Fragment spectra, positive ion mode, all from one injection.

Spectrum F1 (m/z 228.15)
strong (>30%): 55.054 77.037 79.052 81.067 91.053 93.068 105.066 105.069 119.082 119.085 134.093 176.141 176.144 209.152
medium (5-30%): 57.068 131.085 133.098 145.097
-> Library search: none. Formula: undetermined. Small ions: 119.085 C9H11+. tR 828 s.

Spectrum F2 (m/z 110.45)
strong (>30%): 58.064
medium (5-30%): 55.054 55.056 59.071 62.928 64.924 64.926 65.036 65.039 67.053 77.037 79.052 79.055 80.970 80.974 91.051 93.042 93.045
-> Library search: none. Formula: undetermined. tR 829 s.

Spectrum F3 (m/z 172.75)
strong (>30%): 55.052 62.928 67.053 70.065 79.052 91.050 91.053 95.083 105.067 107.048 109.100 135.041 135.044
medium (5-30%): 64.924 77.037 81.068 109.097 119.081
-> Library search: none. Formula: undetermined. tR 829 s.

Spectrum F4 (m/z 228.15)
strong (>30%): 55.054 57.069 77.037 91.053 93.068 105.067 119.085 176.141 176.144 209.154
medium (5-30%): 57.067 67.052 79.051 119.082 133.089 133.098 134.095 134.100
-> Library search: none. Formula: undetermined. Small ions: 119.085 C9H11+, 57.069 C4H9+. tR 829 s.

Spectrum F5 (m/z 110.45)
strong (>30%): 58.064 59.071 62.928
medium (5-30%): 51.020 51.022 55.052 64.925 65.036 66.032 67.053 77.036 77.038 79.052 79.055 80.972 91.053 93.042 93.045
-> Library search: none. Formula: undetermined. tR 830 s.

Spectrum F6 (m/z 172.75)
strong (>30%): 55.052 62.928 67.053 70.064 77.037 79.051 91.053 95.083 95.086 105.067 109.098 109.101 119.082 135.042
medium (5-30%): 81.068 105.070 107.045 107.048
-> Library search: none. Formula: undetermined. tR 830 s.

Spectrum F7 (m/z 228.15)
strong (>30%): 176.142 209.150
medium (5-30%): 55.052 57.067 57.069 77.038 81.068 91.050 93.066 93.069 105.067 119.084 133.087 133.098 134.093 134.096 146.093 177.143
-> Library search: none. Formula: undetermined. Small ions: 134.096 C9H12N+, 77.038 C6H5+, 57.069 C4H9+. tR 830 s.

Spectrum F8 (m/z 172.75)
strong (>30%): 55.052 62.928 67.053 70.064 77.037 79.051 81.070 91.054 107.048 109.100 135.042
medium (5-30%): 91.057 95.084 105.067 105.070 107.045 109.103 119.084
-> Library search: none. Formula: undetermined. tR 830 s.

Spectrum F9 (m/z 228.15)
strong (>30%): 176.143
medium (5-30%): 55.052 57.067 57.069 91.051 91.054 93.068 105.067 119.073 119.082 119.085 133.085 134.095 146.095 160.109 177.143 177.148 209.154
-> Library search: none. Formula: undetermined. Small ions: 119.085 C9H11+, 91.054 C7H7+, 57.069 C4H9+. tR 830 s.

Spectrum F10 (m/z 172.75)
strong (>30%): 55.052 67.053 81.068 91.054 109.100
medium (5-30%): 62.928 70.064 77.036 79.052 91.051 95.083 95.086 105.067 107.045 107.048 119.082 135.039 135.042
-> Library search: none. Formula: undetermined. tR 831 s.

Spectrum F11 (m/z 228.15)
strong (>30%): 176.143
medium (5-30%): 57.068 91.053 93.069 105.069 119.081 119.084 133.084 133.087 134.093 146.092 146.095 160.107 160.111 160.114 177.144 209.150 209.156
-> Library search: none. Formula: undetermined. tR 831 s.

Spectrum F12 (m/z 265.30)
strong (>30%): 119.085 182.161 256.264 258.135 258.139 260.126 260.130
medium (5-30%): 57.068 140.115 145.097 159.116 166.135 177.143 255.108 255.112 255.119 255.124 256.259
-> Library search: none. Formula: undetermined. tR 831 s.

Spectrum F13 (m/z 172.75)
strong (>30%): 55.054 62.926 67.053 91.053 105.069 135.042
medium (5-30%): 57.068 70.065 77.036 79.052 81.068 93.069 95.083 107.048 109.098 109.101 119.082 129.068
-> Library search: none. Formula: undetermined. tR 832 s.

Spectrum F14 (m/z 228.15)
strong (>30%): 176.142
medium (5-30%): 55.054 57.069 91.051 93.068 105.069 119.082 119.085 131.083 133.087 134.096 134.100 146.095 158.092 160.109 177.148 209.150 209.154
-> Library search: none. Formula: undetermined. Small ions: 134.096 C9H12N+, 119.085 C9H11+. tR 832 s.

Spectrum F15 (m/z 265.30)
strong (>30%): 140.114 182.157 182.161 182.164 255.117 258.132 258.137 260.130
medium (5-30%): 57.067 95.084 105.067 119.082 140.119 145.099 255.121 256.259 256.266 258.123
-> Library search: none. Formula: undetermined. tR 832 s.

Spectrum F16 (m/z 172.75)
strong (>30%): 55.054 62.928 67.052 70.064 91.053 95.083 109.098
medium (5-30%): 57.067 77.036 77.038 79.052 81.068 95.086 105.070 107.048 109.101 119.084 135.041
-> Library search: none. Formula: undetermined. tR 832 s.

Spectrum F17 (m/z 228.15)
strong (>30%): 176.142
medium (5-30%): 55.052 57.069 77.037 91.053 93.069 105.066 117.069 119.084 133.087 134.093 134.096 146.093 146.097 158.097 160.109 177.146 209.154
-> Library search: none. Formula: undetermined. Small ions: 146.097 C10H12N+, 134.096 C9H12N+. tR 832 s.

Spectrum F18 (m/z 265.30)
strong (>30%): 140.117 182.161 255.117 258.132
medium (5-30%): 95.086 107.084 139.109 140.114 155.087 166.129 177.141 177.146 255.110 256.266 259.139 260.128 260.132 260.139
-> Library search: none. Formula: undetermined. tR 833 s.

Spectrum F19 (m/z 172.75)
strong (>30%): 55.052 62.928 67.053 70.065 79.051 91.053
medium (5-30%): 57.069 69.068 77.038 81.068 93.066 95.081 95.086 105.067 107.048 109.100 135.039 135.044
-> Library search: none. Formula: undetermined. tR 833 s.

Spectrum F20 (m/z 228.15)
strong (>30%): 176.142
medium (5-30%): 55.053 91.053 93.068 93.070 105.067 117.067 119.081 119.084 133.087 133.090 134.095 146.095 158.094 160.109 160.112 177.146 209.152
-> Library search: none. Formula: undetermined. Small ions: 160.112 C11H14N+, 93.070 C7H9+. tR 833 s.

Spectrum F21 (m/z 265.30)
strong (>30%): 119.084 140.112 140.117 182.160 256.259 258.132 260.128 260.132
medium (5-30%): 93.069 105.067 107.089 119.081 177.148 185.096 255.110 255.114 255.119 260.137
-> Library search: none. Formula: undetermined. tR 833 s.

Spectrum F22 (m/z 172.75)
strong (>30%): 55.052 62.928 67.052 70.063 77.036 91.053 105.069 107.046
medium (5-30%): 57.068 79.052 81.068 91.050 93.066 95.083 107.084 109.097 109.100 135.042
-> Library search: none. Formula: undetermined. tR 834 s.

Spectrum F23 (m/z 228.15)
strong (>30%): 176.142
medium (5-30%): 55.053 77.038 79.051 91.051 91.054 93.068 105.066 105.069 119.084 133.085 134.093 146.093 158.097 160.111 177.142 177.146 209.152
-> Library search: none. Formula: undetermined. Small ions: 91.054 C7H7+, 77.038 C6H5+. tR 834 s.

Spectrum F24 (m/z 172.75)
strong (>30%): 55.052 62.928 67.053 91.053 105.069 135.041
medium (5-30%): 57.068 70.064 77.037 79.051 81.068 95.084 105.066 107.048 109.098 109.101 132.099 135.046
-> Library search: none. Formula: undetermined. tR 834 s.

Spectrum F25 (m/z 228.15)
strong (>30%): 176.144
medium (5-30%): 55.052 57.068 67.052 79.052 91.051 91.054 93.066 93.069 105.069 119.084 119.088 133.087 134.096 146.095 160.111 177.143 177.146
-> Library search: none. Formula: undetermined. Small ions: 134.096 C9H12N+, 91.054 C7H7+. Often a marker: 91.054 (benzyl or tropylium); isomers are possible. tR 835 s.

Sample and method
Organism listed for the study: Water
Run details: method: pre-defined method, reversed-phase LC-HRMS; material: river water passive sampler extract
Tags: Network
